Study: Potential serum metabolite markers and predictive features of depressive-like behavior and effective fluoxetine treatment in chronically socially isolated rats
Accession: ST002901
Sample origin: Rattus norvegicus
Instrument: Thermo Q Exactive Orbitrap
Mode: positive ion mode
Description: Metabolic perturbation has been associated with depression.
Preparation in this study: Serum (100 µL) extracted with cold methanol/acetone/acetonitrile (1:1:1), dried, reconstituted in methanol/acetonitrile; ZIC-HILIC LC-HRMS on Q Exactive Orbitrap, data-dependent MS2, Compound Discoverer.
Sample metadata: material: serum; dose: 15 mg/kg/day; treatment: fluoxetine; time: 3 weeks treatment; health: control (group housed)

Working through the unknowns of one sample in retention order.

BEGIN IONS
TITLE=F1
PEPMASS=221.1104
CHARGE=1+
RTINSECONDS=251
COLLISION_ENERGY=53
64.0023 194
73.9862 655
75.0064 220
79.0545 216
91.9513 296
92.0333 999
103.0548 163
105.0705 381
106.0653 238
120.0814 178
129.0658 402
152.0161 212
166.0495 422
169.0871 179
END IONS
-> Composition C12H17N2S+; not identified further. A better scan would help confirm this. Some main peaks are unassigned, so the spectrum may be mixed.

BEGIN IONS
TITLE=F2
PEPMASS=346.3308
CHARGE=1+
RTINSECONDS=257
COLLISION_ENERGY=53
57.0703 431 C4H9+
70.0654 860
71.0687 201
88.0759 621
89.0792 143
91.9504 194
102.0917 377
196.8733 106
241.7769 105
285.2994 999
END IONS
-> Composition C20H44NO3+; not identified further. Estimated probability 0.99.

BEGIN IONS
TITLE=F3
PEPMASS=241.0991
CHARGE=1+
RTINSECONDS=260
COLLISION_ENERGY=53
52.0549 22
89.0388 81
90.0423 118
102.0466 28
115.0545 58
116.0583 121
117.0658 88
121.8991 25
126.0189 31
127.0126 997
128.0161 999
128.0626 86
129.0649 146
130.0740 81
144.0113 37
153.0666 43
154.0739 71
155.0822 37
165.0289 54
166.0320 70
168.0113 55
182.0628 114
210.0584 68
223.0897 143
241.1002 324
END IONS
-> Tentative composition C11H15N2O4+. The selected precursor is its M+2 isotope peak.

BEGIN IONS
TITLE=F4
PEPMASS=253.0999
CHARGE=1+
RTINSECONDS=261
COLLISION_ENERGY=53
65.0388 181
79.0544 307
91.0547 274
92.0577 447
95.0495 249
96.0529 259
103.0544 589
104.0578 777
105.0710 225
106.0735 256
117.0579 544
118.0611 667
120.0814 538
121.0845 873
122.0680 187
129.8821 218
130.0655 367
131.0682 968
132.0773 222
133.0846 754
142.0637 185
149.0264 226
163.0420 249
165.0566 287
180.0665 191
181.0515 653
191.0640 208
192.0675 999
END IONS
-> Composition C12H17N2O2S+; not identified further. A better scan would help confirm this. Some main peaks are unassigned, so the spectrum may be mixed.

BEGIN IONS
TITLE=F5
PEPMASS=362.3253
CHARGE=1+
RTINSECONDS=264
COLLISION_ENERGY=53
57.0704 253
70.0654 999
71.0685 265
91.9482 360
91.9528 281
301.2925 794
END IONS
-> Composition C20H44NO4+; not identified further. A better scan would help confirm this. Some main peaks are unassigned, so the spectrum may be mixed.

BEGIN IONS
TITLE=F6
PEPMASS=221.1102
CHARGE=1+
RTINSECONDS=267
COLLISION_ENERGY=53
62.0063 245 CH4NS+
67.0545 184 C5H7+
70.0959 154
71.9904 999 C2H2NS+
73.0111 251 C3H5S+
79.0544 254 C6H7+
90.0375 773 C3H8NS+
91.0409 199
91.9487 237
94.9612 186
95.0495 226
103.0547 229 C8H7+
106.0735 453
123.9615 225
151.0125 272
165.0560 259
END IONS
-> [M+H]+ of C12H16N2S, probably Xylazine, Cc1cccc(C)c1NC1=NCCCS1. Likely class: Benzene and substituted derivatives. Estimated probability 0.86.
Chance of each structure for C12H16N2S [M+H]+: 0.86 Xylazine, Cc1cccc(C)c1NC1=NCCCS1; 0.14 not listed

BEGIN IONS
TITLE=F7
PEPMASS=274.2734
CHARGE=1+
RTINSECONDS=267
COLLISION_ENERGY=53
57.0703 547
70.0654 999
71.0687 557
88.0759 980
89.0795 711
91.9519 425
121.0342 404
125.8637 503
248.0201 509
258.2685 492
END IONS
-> Tentatively Lauryldiethanolamine, CCCCCCCCCCCCN(CCO)CCO or a related isomer (C16H35NO2, [M+H]+). Some main peaks are unassigned, so the spectrum may be mixed.

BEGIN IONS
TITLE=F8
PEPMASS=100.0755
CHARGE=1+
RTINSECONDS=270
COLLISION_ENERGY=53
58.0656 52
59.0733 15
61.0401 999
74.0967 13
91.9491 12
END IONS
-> Composition C5H10NO+; not identified further. Some main peaks are unassigned, so the spectrum may be mixed.
